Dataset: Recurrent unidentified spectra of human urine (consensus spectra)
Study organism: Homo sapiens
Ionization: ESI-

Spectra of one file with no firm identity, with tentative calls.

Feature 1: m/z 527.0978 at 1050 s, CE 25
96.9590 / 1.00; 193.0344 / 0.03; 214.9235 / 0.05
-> Reads as inorganic or metal-containing ion.

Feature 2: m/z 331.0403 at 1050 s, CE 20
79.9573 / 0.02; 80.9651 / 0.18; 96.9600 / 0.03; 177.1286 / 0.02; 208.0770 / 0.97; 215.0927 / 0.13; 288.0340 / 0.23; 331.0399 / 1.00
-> C15H11N2O5S-; most likely C15H12N2O5S as [M-H]-. No structure assigned.
Peak assignments: m/z 80.9651 HO3S-; m/z 208.0770 C14H10NO- (loss of CHNO4S); m/z 288.0340 C14H10NO4S- (loss of HNCO); m/z 331.0399 precursor
Chance of each structure for C15H12N2O5S [M-H]-: (11-carbamoylbenzo[b][1]benzazepin-5-yl) hydrogen sulfate, NC(=O)N1c2ccccc2C=C(OS(=O)(=O)O)c2ccccc21: 28%; (5-oxo-6H-benzo[b][1]benzazepine-11-carbonyl)sulfamic acid, O=C1Cc2ccccc2N(C(=O)NS(=O)(=O)O)c2ccccc21: 6%; something else: 66%

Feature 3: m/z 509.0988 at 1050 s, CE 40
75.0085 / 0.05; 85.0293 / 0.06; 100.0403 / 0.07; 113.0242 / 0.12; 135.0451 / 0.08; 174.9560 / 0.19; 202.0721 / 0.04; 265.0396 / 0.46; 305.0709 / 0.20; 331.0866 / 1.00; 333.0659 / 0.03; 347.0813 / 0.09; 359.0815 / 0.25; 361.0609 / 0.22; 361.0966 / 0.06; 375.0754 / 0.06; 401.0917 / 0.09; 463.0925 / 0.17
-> Mass differences fit CH2O2 to 463.0925. By mass alone: 113.0242 C5H5O3-, 100.0403 C4H6NO2-, 85.0293 C4H5O2-. Candidate ion formulas, none certain: C19H25O14S- (score 0.33, explains 94%). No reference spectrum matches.

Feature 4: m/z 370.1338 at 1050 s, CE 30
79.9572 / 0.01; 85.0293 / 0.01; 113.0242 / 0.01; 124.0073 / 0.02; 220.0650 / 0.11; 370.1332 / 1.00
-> Candidate ion formulas, none certain: C17H24NO6S- (score 0.68, explains 100%). If right, neutral C17H25NO6S, [M-H]-. Under C17H24NO6S-: main product ions: 220.0650 C8H14NO4S-, 124.0073 C2H6NO3S-, 113.0242 C5H5O3-, 85.0293 C4H5O2-. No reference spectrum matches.

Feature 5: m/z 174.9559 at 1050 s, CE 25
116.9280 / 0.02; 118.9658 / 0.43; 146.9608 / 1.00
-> Probably not a sample metabolite as such: calcium adduct ion, CaC3H3O6-.

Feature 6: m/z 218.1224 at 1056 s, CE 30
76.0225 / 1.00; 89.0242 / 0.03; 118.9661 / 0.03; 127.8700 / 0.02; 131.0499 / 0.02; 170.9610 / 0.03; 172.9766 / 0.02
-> C10H20NO2S-; most likely C10H21NO2S as [M-H]-. No structure assigned.
Peak assignments: m/z 76.0225 C2H6NS- (loss of C8H14O2)

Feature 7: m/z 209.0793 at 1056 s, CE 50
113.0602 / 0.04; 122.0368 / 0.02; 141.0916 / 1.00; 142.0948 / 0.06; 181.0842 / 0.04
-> Ion formula probably C9H14NaO4-. Another ion of the same compound would help confirm this.
Peak assignments: m/z 141.0916 C8H13O2- (loss of CHNaO2); m/z 181.0842 C8H14NaO3- (loss of CO)

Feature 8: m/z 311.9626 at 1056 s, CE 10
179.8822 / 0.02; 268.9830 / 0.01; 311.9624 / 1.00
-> Reads as inorganic or metal-containing ion. A better scan would help confirm this.
